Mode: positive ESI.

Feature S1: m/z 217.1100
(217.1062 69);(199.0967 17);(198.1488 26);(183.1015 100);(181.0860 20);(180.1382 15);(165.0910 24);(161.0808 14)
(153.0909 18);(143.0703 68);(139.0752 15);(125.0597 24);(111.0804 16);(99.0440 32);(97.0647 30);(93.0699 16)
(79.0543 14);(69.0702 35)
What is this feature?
By mass alone: 111.0804 C7H11O+, 97.0647 C6H9O+, 93.0699 C7H9+, 79.0543 C6H7+, 69.0702 C5H9+. Eluted at 1.6 min.

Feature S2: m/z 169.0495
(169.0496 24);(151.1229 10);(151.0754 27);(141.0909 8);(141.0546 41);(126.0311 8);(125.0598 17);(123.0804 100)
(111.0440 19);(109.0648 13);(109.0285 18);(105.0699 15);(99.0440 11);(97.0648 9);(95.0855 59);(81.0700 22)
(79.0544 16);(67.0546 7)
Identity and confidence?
Ion C8H9O4+, likely [M+H]+ of C8H8O4; structure open. Eluted at 1.6 min.

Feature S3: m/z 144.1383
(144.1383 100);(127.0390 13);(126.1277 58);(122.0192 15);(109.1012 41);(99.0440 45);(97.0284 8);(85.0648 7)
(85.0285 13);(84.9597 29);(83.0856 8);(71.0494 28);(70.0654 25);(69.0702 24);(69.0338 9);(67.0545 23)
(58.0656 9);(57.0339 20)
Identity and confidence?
Ion C8H18NO+, likely [M+H]+ of C8H17NO; structure open. Estimated probability 0.76. Eluted at 1.6 min.
Peak assignments: 57.0339: C3H5O+ loss of C5H13N; 58.0656: C3H8N+ loss of C5H10O; 67.0545: C5H7+ loss of C3H11NO; 69.0338: C4H5O+ loss of C4H13N; 69.0702: C5H9+ loss of C3H9NO; 70.0654: C4H8N+ loss of C4H10O; 71.0494: C4H7O+ loss of C4H11N; 83.0856: C6H11+ loss of C2H7NO; 85.0648: C5H9O+ loss of C3H9N; 109.1012: C8H13+ loss of H2O + NH3; 126.1277: C8H16N+ loss of H2O; 144.1383: C8H18NO+ precursor

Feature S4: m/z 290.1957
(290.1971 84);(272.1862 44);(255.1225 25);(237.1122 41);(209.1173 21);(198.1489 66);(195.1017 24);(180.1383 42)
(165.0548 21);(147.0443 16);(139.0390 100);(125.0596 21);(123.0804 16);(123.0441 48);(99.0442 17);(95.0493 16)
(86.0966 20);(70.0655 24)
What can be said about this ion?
The ion is C14H28NO5+. This scan alone may not settle the call. Estimated probability 0.95. Eluted at 1.7 min.
Peak assignments: 95.0493: C6H7O+ loss of C8H21NO4; 99.0442: C5H7O2+ loss of C9H21NO3; 123.0441: C7H7O2+ loss of C7H21NO3; 123.0804: C8H11O+ loss of C6H17NO4; 125.0596: C7H9O2+ loss of C7H19NO3; 139.0390: C7H7O3+ loss of C7H21NO2; 147.0443: C9H7O2+ loss of C5H21NO3; 180.1383: C11H18NO+ loss of C3H10O4; 195.1017: C11H15O3+ loss of C3H13NO2; 198.1489: C11H20NO2+ loss of C3H8O3; 209.1173: C12H17O3+ loss of C2H11NO2; 272.1862: C14H26NO4+ loss of H2O; 290.1971: C14H28NO5+ precursor

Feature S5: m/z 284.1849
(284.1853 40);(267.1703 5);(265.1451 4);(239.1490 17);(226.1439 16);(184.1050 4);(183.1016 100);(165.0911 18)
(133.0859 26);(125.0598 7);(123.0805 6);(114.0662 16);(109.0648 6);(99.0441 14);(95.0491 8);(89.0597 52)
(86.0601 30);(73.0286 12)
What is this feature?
Best ion formula, uncertain: C15H26NO4+. Estimated probability 0.83. Eluted at 1.7 min.
Peak assignments: 73.0286: C3H5O2+; 86.0601: C4H8NO+ loss of C11H18O3; 95.0491: C6H7O+ loss of C9H19NO3; 99.0441: C5H7O2+ loss of C10H19NO2; 109.0648: C7H9O+ loss of C8H17NO3; 123.0805: C8H11O+ loss of C7H15NO3; 125.0598: C7H9O2+ loss of C8H17NO2; 165.0911: C10H13O2+ loss of C5H13NO2; 183.1016: C10H15O3+ loss of C5H11NO; 226.1439: C12H20NO3+ loss of C3H6O; 284.1853: C15H26NO4+ precursor

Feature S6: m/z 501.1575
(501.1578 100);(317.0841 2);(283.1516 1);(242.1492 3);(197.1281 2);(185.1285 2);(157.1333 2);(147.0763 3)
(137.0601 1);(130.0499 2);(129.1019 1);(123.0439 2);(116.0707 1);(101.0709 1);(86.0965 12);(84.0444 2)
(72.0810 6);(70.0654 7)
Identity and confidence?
By mass alone: 147.0763 C5H11N2O3+, 137.0601 C8H9O2+, 130.0499 C5H8NO3+, 116.0707 C5H10NO2+, 101.0709 C4H9N2O+, 86.0965 C5H12N+, 84.0444 C4H6NO+, 72.0810 C4H10N+, 70.0654 C4H8N+. Often a marker: 86.0965 (leucine or isoleucine immonium), 70.0654 (proline immonium); isomers are possible. Eluted at 1.7 min.

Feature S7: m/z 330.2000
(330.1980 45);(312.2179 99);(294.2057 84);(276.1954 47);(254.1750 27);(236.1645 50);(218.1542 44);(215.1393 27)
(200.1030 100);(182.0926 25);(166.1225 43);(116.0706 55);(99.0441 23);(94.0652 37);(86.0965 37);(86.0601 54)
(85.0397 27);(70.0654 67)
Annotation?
By mass alone: 116.0706 C5H10NO2+, 99.0441 C5H7O2+, 94.0652 C6H8N+, 86.0965 C5H12N+, 86.0601 C4H8NO+, 85.0397 C3H5N2O+, 70.0654 C4H8N+. Often a marker: 86.0965 (leucine or isoleucine immonium), 70.0654 (proline immonium); isomers are possible. Eluted at 1.7 min.

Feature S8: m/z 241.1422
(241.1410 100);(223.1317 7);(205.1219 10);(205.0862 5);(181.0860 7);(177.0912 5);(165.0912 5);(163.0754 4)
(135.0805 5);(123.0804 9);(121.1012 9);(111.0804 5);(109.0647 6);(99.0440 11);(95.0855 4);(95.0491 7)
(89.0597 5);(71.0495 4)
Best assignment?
Precursor loses H2O to 223.1317, 2 H2O to 205.1219, C6H10O4 to 95.0855. By mass alone: 135.0805 C9H11O+, 123.0804 C8H11O+, 121.1012 C9H13+, 111.0804 C7H11O+, 109.0647 C7H9O+, 99.0440 C5H7O2+, 95.0855 C7H11+, 95.0491 C6H7O+, 89.0597 C4H9O2+, 71.0495 C4H7O+. Often a marker: 89.0597 (polyethylene glycol unit); isomers are possible. Eluted at 1.7 min.

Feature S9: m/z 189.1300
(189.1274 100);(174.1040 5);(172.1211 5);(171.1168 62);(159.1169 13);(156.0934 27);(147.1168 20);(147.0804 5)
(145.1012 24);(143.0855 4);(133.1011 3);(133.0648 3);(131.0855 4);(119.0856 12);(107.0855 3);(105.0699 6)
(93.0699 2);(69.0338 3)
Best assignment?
Ion C13H17O+, likely [M+H]+ of C13H16O; structure open. Estimated probability 0.71. Eluted at 1.7 min.
Peak assignments: 69.0338: C4H5O+ loss of C9H12; 93.0699: C7H9+ loss of C6H8O; 105.0699: C8H9+ loss of C5H8O; 107.0855: C8H11+ loss of C5H6O; 119.0856: C9H11+ loss of C4H6O; 131.0855: C10H11+ loss of C3H6O; 133.0648: C9H9O+ loss of C4H8; 133.1011: C10H13+ loss of C3H4O; 143.0855: C11H11+ loss of C2H6O; 145.1012: C11H13+ loss of C2H4O; 147.0804: C10H11O+ loss of C3H6; 147.1168: C11H15+ loss of C2H2O; 156.0934: C12H12+•; 159.1169: C12H15+ loss of CH2O; 171.1168: C13H15+ loss of H2O; 189.1274: C13H17O+ precursor

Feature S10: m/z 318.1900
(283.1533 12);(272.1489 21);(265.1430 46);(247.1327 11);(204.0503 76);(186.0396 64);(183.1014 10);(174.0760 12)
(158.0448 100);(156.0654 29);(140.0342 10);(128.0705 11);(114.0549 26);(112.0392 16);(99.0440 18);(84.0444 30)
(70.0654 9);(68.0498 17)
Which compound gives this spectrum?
Best ion formula, uncertain: C15H28NO6+. Estimated probability 0.76. Eluted at 1.8 min.
Peak assignments: 99.0440: C5H7O2+; 156.0654: C7H10NO3+ loss of C8H18O3; 158.0448: C6H8NO4+ loss of C9H20O2; 174.0760: C7H12NO4+ loss of C8H16O2; 183.1014: C10H15O3+ loss of C5H13NO3; 204.0503: C7H10NO6+ loss of C8H18; 247.1327: C15H19O3+ loss of H9NO3; 265.1430: C15H21O4+ loss of 2 H2O + NH3; 272.1489: C13H22NO5+ loss of C2H6O; 283.1533: C15H23O5+ loss of H2O + NH3

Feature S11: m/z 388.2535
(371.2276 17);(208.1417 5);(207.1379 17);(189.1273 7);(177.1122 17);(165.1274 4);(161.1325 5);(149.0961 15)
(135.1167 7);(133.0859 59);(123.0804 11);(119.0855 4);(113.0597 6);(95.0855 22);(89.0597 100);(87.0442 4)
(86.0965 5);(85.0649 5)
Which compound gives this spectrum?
Likely Octaethylene glycol, OCCOCCOCCOCCOCCOCCOCCOCCO (C16H34O9, [M+NH4]+). Estimated probability 0.83. Eluted at 1.8 min.
Peak assignments: 85.0649: C5H9O+; 87.0442: C4H7O2+; 89.0597: C4H9O2+ from *CCOCCO; 95.0855: C7H11+; 113.0597: C6H9O2+; 119.0855: C9H11+; 123.0804: C8H11O+; 133.0859: C6H13O3+ from *CCOCCOCCO; 135.1167: C10H15+; 149.0961: C10H13O+; 161.1325: C12H17+; 177.1122: C8H17O4+ from *CCOCCOCCOCCO; 189.1273: C13H17O+ loss of C3H21NO8; 207.1379: C13H19O2+ loss of C3H19NO7; 371.2276: C16H35O9+ loss of NH3
Structure candidates for C16H34O9 [M+NH4]+, most likely first: Octaethylene glycol, OCCOCCOCCOCCOCCOCCOCCOCCO: 0.83; something else: 0.17

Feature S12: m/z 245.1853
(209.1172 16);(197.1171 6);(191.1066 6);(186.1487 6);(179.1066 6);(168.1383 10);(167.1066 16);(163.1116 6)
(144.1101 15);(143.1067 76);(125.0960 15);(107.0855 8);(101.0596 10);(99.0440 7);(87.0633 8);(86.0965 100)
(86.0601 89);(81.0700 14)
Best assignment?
Best ion formula, uncertain: C12H25N2O3+. Class: Carboxylic acids and derivatives. Estimated probability 0.68. Eluted at 1.8 min.
Peak assignments: 81.0700: C6H9+ loss of C6H16N2O3; 86.0601: C4H8NO+ loss of C8H17NO2; 86.0965: C5H12N+ loss of C7H13NO3; 99.0440: C5H7O2+ loss of C7H18N2O; 101.0596: C5H9O2+ loss of C7H16N2O; 107.0855: C8H11+ loss of C4H14N2O3; 125.0960: C8H13O+ loss of C4H12N2O2; 143.1067: C8H15O2+ loss of C4H10N2O; 163.1116: C11H15O+ loss of CH10N2O2; 167.1066: C10H15O2+ loss of C2H10N2O; 168.1383: C10H18NO+ loss of C2H7NO2; 186.1487: C10H20NO2+ loss of C2H5NO

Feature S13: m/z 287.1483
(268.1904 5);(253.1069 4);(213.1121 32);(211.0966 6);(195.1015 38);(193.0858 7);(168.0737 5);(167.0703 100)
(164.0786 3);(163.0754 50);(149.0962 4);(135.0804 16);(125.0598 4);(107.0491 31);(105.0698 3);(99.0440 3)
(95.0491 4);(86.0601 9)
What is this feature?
Ion C14H23O6+, likely [M+H]+ of C14H22O6; structure open. Estimated probability 0.86. Eluted at 1.8 min.
Peak assignments: 107.0491: C7H7O+ loss of C7H16O5; 135.0804: C9H11O+ loss of C5H12O5; 167.0703: C9H11O3+ loss of C5H12O3; 193.0858: C11H13O3+ loss of C3H10O3; 195.1015: C11H15O3+ loss of C3H8O3; 211.0966: C11H15O4+ loss of C3H8O2; 213.1121: C11H17O4+ loss of C3H6O2; 253.1069: C13H17O5+ loss of CH6O
Structure candidates for C14H22O6 [M+H]+, most likely first: COc1cc(CCCO)cc(OC)c1OC(CO)CO: 0.14; something else: 0.86

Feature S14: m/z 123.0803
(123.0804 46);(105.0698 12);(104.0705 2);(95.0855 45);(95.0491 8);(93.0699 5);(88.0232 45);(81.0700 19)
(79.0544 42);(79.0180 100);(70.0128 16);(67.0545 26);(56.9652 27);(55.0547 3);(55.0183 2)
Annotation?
Ion C8H11O+, likely [M+H]+ of C8H10O; structure open. Estimated probability 0.86. Eluted at 1.8 min.
Peak assignments: 67.0545: C5H7+ loss of C3H4O; 79.0180: C5H3O+ loss of C3H8; 79.0544: C6H7+ loss of C2H4O; 81.0700: C6H9+ loss of C2H2O; 93.0699: C7H9+ loss of CH2O; 95.0491: C6H7O+ loss of C2H4; 95.0855: C7H11+ loss of CO; 105.0698: C8H9+ loss of H2O; 123.0804: C8H11O+ precursor

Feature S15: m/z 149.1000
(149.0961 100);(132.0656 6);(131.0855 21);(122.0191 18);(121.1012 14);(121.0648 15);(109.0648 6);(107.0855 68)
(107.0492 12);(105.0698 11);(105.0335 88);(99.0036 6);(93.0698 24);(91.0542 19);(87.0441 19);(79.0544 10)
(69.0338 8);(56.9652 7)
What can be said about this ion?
No annotation. Eluted at 1.8 min.

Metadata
Source given for the study: environmental samples
Mass spectrometer: Q Exactive
Preparation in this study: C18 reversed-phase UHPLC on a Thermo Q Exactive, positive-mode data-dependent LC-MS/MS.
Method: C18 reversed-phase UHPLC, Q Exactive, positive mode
Title: EMP 500 Metabolomics
Accession: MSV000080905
